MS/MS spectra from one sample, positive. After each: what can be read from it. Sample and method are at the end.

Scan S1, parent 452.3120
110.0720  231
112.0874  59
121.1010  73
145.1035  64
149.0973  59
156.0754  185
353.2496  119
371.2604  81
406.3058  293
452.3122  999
Best ion formula, uncertain: C24H42N3O5+. (p = 0.79). Retention time: 4.4 min.
Annotated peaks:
  452.3122 C24H42N3O5+ precursor
  406.3058 C23H40N3O3+
  149.0973 C10H13O+
  121.1010 C9H13+
  112.0874 C5H10N3+
  110.0720 C5H8N3+

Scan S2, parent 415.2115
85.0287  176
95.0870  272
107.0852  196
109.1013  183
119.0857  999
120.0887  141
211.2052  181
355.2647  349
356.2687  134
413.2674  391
Ion formula C24H31O6+; adduct and structure open. Retention time: 5.8 min.

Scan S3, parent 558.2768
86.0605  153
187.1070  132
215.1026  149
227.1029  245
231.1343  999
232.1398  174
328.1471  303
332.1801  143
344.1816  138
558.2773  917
Low-mass fragments fit 86.0605 C4H8NO+. No confident formula. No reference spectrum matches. Retention time: 0.5 min.

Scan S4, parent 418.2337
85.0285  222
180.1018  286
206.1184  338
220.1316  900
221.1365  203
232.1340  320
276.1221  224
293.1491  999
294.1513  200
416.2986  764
Low-mass fragments fit 85.0285 C4H5O2+. No confident formula. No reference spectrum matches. Retention time: 3.8 min.

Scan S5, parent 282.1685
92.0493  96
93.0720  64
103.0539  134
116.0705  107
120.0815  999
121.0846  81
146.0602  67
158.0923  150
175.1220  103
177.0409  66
Low-mass fragments fit 116.0705 C5H10NO2+, 103.0539 C8H7+, 92.0493 C6H6N+. No confident formula. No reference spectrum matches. Retention time: 2.7 min.

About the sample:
Sample origin: Acinonyx jubatus
Acquired on: maXis
Study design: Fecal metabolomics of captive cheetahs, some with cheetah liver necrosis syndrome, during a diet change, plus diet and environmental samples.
This injection: material: feces; treatment: Special Beef diet; health: unhealthy (liver necrosis syndrome or other condition)
Study: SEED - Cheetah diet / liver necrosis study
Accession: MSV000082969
